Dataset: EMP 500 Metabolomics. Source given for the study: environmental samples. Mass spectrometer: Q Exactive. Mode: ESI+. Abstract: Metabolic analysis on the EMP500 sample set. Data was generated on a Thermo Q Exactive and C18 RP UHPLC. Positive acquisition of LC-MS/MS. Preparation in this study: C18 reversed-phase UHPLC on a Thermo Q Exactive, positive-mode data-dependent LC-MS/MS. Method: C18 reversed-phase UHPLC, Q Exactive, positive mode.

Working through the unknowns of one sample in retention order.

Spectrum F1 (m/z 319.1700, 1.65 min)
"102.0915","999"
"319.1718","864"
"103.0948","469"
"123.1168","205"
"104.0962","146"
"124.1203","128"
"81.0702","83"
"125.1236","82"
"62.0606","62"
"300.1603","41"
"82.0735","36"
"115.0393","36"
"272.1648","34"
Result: Small ions: 123.1168 C9H15+, 81.0702 C6H9+, 62.0606 C2H8NO+. No confident formula. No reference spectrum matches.

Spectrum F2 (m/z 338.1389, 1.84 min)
"338.1400","999" C20H20NO4+ precursor
"320.1301","59" C20H18NO3+ (H2O lost)
"320.0930","29"
"321.1262","16"
"296.1513","14"
"258.0376","8"
"77.0229","8" C2H5O3+
"109.0165","7" C5H3NO2+•
Result: Ion formula probably C20H20NO4+.

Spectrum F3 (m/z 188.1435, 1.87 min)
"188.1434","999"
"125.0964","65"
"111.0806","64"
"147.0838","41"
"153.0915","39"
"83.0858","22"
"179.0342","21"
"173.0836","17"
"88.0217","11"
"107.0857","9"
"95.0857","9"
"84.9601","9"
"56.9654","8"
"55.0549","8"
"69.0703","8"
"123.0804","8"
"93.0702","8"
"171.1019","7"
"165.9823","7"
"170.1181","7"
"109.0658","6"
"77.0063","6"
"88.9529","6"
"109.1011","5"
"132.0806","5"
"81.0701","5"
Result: Composition C13H18N+; not identified further. This scan alone may not settle the call.

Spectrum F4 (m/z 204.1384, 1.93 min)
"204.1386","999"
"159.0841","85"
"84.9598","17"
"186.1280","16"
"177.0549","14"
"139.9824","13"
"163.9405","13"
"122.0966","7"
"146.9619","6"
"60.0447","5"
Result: Ion formula probably C13H18NO+.

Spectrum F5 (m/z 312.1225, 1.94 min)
"312.1227","999" C18H18NO4+ precursor
"294.1124","178" C18H16NO3+ (H2O lost)
"266.1175","65" C17H16NO2+ (CH2O2 lost)
"295.1104","57"
"294.1479","35"
"294.0792","11"
"252.1023","9" C16H14NO2+ (C2H4O2 lost)
"293.0953","8"
"266.1535","7"
"266.0877","7"
"288.9270","7"
"267.1164","7"
"89.0599","6"
Result: Ion formula probably C18H18NO4+.

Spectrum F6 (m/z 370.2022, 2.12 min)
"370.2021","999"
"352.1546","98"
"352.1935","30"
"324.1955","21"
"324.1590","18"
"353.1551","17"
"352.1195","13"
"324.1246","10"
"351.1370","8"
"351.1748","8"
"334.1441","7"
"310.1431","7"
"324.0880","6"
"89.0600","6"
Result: Precursor loses H2O to 352.1935, CH2O2 to 324.1955, C2H6O to 324.1590. Small ions: 89.0600 C4H9O2+. No confident formula. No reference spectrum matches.

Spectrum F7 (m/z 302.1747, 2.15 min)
"302.1743","999" C18H24NO3+ precursor
"284.1275","49"
"284.1637","35" C18H22NO2+ (H2O lost)
"256.1330","34" C16H18NO2+ (C2H6O lost)
"256.1703","18" C17H22NO+ (CH2O2 lost)
"257.1189","15" C16H17O3+ (C2H7N lost)
"242.1186","13" C15H16NO2+ (C3H8O lost)
"285.1256","9"
"138.0916","8" C8H12NO+
"284.0940","7"
"170.1180","6" C9H16NO2+
"283.1124","6"
Result: Ion formula probably C18H24NO3+.
Ranked candidates for C18H23NO3 [M+H]+: COc1ccc2c3c1OC1CCCC4(O)C(C2)N(C)CCC314 (0.10); CC1(C(=O)O)CCC(C(=O)N2CCc3ccccc32)C1(C)C (0.05); not listed (0.85)

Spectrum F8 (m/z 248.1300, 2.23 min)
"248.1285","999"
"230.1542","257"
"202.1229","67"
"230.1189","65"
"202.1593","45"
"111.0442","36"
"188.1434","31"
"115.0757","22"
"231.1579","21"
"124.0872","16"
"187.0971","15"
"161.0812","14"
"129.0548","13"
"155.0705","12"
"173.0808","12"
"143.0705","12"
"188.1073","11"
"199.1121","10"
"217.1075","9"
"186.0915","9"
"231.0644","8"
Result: Ion formula probably C14H18NO3+. This scan alone may not settle the call.
